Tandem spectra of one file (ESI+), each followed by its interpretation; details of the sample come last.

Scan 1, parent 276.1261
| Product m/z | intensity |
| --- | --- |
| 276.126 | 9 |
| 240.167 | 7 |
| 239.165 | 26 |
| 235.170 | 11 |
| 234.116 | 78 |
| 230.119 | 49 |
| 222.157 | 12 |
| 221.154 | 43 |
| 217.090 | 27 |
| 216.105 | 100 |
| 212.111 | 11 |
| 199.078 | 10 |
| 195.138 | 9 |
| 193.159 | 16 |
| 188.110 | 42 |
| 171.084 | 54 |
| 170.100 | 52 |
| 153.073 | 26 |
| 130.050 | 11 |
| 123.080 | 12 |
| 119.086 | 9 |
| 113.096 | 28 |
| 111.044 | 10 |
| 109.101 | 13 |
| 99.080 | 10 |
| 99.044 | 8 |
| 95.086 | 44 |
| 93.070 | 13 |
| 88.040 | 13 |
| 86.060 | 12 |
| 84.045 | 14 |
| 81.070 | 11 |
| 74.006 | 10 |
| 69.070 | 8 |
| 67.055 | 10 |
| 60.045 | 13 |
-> Ion formula probably C12H22NO4S+. Eluted at 3.3 min.
Peak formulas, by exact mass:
  60.045: C2H6NO+
  67.055: C5H7+
  69.070: C5H9+
  74.006: C2H4NS+
  81.070: C6H9+
  84.045: C4H6NO+
  86.060: C4H8NO+
  88.040: C3H6NO2+
  93.070: C7H9+
  95.086: C7H11+
  99.044: C5H7O2+
  99.080: C6H11O+
  109.101: C8H13+
  111.044: C6H7O2+
  113.096: C7H13O+
  119.086: C9H11+
  123.080: C8H11O+
  130.050: C5H8NO3+
  153.073: C9H13S+
  170.100: C9H16NS+
  171.084: C9H15OS+
  188.110: C9H18NOS+ loss of C3H4O3
  195.138: C12H19O2+ loss of H3NO2S
  199.078: C10H15O2S+ loss of C2H7NO2
  212.111: C11H18NOS+ loss of CH2O2 + H2O
  216.105: C10H18NO2S+ loss of C2H4O2
  217.090: C10H17O3S+ loss of C2H5NO
  234.116: C10H20NO3S+ loss of C2H2O
  276.126: C12H22NO4S+ (precursor)

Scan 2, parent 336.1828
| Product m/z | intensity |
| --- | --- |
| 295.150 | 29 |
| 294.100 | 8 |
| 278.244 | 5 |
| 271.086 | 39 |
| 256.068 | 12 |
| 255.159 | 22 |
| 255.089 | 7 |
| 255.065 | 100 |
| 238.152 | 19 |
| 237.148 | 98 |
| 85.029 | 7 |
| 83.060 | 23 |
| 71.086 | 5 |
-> By mass alone: 85.029 C4H5O2+, 83.060 C4H7N2+, 71.086 C5H11+. Eluted at 3.4 min.

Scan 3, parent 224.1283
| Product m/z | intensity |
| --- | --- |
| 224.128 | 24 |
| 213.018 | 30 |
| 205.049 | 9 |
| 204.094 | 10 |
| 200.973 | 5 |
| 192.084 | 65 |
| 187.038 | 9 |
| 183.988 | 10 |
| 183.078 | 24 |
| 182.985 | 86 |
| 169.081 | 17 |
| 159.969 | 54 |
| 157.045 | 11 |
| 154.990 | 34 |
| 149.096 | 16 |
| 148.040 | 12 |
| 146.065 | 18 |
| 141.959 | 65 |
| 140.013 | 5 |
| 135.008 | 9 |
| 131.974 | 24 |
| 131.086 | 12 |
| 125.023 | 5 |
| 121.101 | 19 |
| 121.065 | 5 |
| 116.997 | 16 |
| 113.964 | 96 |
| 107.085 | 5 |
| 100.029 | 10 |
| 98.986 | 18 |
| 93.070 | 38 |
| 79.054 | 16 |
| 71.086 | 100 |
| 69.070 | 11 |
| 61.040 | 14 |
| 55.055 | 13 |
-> Ion formula probably C12H18NO3+. Some main peaks are unassigned, so the spectrum may be mixed. Eluted at 3.5 min.

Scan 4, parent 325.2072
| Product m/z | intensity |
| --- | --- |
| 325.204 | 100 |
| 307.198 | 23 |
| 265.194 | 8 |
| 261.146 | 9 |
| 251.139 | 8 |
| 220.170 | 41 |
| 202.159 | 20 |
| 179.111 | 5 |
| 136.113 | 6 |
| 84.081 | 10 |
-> By mass alone: 136.113 C9H14N+, 84.081 C5H10N+. Often a marker: 84.081 (lysine or pipecolate immonium); isomers are possible. Eluted at 3.2 min.

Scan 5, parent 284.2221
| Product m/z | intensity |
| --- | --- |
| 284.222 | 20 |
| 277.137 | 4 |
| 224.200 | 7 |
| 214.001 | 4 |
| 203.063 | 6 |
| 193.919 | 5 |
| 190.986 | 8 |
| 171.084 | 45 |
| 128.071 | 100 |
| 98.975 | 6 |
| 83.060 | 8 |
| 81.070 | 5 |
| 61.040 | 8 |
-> Ion formula probably C16H30NO3+. Eluted at 3.7 min.
Possible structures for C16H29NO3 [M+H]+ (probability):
  CC1CCC(C(C)C)C(OC(=O)CCC(=O)N(C)C)C1: 0.12
  other: 0.88
Peak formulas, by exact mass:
  81.070: C6H9+
  128.071: C6H10NO2+
  224.200: C14H26NO+ loss of C2H4O2
  284.222: C16H30NO3+ (precursor)

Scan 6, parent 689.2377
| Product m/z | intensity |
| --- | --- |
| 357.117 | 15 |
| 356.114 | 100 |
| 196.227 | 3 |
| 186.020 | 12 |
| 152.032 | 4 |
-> Likely formula C14H23NO6S ([2M+Na]+, ion C28H46N2NaO12S2+). Likely class: Carboxylic acids and derivatives. Another ion of the same compound would help confirm this. Eluted at 3.2 min.
Peak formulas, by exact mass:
  152.032: C5H7NNaO3+

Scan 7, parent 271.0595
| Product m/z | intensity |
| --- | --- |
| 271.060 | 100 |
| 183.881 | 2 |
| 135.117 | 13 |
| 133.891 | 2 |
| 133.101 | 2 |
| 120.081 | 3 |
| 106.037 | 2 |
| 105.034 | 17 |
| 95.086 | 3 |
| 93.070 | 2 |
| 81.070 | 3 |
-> By mass alone: 120.081 C8H10N+, 81.070 C6H9+. Often a marker: 120.081 (phenylalanine immonium); isomers are possible. Eluted at 3.6 min.

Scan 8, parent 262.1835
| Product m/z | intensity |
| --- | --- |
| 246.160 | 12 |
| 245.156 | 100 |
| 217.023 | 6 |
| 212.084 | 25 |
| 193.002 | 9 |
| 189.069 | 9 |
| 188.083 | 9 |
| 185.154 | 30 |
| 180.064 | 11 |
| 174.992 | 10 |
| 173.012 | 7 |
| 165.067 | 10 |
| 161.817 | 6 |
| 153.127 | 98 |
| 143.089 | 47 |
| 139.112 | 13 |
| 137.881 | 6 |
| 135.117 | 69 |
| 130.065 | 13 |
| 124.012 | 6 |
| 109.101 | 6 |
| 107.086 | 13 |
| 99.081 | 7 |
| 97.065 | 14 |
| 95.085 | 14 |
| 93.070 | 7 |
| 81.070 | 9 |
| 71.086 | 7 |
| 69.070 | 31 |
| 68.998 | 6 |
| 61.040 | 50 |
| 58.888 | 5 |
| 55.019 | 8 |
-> Losses from the precursor: NH3 to 245.156. Candidate ion formulas, none certain: C13H28NO2S+ (score 0.77, explains 68%). The first would be C13H27NO2S as [M+H]+. Under C13H28NO2S+: main product ions: 245.156 C13H25O2S+, 185.154 C11H21O2+, 153.127 C10H17O+, 143.089 C8H15S+, 139.112 C9H15O+, 135.117 C10H15+, 109.101 C8H13+, 107.086 C8H11+, 99.081 C6H11O+, 97.065 C6H9O+, 95.085 C7H11+, 93.070 C7H9+, 81.070 C6H9+, 71.086 C5H11+, 69.070 C5H9+, 55.019 C3H3O+. Eluted at 3.8 min.

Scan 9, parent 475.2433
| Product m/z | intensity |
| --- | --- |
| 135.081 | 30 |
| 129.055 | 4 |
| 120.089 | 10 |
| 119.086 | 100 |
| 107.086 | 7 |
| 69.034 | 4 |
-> By mass alone: 135.081 C9H11O+, 119.086 C9H11+, 107.086 C8H11+. Candidate ion formulas, none certain: C25H35N2O7+ (score 0.30, explains 90%). Eluted at 4.8 min.

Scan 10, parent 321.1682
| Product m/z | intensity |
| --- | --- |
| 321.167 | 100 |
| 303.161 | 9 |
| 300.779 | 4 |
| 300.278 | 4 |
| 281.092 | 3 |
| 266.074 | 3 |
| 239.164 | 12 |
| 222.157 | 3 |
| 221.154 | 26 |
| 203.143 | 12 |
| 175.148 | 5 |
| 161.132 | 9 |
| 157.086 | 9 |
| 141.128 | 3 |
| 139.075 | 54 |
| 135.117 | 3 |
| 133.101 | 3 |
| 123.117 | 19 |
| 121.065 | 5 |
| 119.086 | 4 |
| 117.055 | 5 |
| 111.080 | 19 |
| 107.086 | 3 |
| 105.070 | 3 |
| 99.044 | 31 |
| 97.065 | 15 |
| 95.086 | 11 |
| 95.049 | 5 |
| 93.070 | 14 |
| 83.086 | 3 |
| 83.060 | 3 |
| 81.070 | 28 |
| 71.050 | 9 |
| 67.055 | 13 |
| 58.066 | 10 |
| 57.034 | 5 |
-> By mass alone: 161.132 C12H17+, 157.086 C8H13O3+, 135.117 C10H15+, 123.117 C9H15+, 119.086 C9H11+, 117.055 C5H9O3+, 111.080 C7H11O+, 107.086 C8H11+, 105.070 C8H9+, 99.044 C5H7O2+, 97.065 C6H9O+, 95.086 C7H11+, 95.049 C6H7O+, 93.070 C7H9+, 83.086 C6H11+, 83.060 C4H7N2+, 81.070 C6H9+, 71.050 C4H7O+, 67.055 C5H7+, 58.066 C3H8N+, 57.034 C3H5O+. Eluted at 3.2 min.

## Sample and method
Source: Rattus norvegicus
Acquired on: Q Exactive
Preparation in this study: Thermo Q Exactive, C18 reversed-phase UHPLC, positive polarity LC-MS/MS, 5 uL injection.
Method: C18 RP-UHPLC, Q Exactive, positive mode
Material: urine
Keywords: Urine, Plasma, metabolomics
MassIVE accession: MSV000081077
